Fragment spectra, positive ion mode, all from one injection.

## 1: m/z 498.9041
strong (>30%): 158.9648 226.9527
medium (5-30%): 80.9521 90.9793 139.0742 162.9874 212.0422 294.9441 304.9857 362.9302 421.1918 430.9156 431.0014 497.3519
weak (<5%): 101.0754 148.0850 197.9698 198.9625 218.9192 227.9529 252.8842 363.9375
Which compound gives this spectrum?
Reads as inorganic or metal-containing ion. (p = 0.80). RT = 10.3 min

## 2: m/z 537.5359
strong (>30%): 282.2806 [C18H36NO+] 537.5370 [C34H69N2O2+ (precursor)]
medium (5-30%): 281.2982 283.2817 299.3080 [C18H39N2O+]
weak (<5%): 254.2476 284.2898 314.9347 477.0235
Annotation?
Tentatively N-[2-(hexadecanoylamino)ethyl]hexadecanamide, CCCCCCCCCCCCCCCC(=O)NCCNC(=O)CCCCCCCCCCCCCCC or a related isomer (C34H68N2O2, [M+H]+). Class: Fatty Acyls. This scan alone may not settle the call. (p = 0.59). RT = 10.4 min.
Candidates for C34H68N2O2 [M+H]+, with the chance of each: 0.59 N-[2-(hexadecanoylamino)ethyl]hexadecanamide, CCCCCCCCCCCCCCCC(=O)NCCNC(=O)CCCCCCCCCCCCCCC | 0.41 none of these

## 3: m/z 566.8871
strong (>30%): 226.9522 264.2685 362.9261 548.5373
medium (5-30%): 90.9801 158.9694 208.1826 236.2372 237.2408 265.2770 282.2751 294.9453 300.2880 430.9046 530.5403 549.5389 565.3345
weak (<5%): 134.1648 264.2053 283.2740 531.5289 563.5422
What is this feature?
Reads as inorganic or metal-containing ion. This scan alone may not settle the call. (p = 0.62). RT = 10.4 min

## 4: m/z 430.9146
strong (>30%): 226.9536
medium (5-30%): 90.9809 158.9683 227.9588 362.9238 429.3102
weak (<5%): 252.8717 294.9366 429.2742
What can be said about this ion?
Reads as inorganic or metal-containing ion. (p = 0.80). RT = 10.4 min

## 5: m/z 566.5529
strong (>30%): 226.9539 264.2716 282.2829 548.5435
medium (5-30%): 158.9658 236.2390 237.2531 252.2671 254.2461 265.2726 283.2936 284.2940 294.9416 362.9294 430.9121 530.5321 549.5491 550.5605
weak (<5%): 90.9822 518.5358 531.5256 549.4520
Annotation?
Probably Cer 36:1;O2, C36H71NO3, as [M+H]+. Some main peaks are unassigned, so the spectrum may be mixed. RT = 10.4 min

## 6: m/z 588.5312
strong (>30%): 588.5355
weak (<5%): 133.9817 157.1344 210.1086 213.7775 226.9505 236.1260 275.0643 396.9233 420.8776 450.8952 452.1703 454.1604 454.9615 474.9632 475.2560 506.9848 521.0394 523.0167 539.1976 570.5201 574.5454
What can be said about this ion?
Tentative composition C38H70NO3+. This scan alone may not settle the call. RT = 10.4 min

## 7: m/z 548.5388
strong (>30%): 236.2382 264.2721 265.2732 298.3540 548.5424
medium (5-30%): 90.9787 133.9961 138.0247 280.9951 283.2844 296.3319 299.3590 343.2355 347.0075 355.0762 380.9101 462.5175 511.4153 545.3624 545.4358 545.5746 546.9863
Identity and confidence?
The ion is C36H70NO2+. This scan alone may not settle the call. Some main peaks are unassigned, so the spectrum may be mixed. RT = 10.5 min

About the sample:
Source: Homo sapiens
MS platform: impact
Clinical group: healthy
Method: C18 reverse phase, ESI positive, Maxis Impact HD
Material: feces
Extract: ethanol-water (9:1)
Time: day 12
Project: Malawi Legume Study
Tags: Stool, metabolomics
Accession: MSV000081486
